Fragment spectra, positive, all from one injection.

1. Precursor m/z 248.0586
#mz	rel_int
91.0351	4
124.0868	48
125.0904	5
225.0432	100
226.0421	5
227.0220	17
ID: Likely siloxane background ion. Elutes at 8.9 min.

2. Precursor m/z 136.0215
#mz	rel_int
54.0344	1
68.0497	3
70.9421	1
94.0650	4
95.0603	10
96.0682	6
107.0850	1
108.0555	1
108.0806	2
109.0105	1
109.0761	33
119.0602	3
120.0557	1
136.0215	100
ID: Ion formula probably C7H6NS+. A better scan would help confirm this. Elutes at 8.9 min.

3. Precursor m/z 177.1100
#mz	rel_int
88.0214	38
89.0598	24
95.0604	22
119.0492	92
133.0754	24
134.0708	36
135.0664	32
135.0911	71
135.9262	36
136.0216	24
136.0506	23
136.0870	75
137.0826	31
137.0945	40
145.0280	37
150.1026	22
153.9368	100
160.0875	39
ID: Fragments with one fitting formula: 95.0604 C5H7N2+. Elutes at 8.9 min.

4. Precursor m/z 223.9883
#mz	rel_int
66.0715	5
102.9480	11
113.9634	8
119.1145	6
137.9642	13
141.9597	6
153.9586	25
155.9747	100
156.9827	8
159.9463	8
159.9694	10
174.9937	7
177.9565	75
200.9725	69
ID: Likely inorganic or metal-containing ion. Elutes at 8.9 min.

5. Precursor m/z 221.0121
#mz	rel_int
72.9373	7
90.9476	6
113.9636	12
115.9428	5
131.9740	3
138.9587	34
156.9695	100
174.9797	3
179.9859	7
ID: Likely inorganic or metal-containing ion. Elutes at 8.9 min.

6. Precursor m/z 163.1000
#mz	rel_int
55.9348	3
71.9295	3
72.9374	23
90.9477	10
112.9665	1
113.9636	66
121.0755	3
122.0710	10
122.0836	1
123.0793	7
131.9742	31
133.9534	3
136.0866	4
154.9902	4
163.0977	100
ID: No annotation. Elutes at 8.9 min.

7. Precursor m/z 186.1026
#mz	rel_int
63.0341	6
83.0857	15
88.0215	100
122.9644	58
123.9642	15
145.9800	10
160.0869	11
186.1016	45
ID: Fragments with one fitting formula: 160.0869 C9H10N3+. Elutes at 9.0 min.

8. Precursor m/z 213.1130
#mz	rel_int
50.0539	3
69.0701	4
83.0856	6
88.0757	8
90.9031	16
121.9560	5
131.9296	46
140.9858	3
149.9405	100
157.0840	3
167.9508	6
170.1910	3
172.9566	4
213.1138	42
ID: Likely inorganic or metal-containing ion. Elutes at 9.0 min.

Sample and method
Source given for the study: C57BL/6N
Instrument: Q Exactive
Study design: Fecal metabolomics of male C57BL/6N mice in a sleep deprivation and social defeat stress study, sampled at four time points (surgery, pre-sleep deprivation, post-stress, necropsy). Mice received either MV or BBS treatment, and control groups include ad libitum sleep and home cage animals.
This injection: time: surgery; material: rodent bedding; method: C18 reverse phase, positive mode, Q Exactive; extract: methanol-water (1:1); latitude and longitude as deposited: 42.06 N, 87.67 W
Study: ONR Primary - Stool
Keywords: sleep, GNPS, ONR, Stool, Metabolomics
Repository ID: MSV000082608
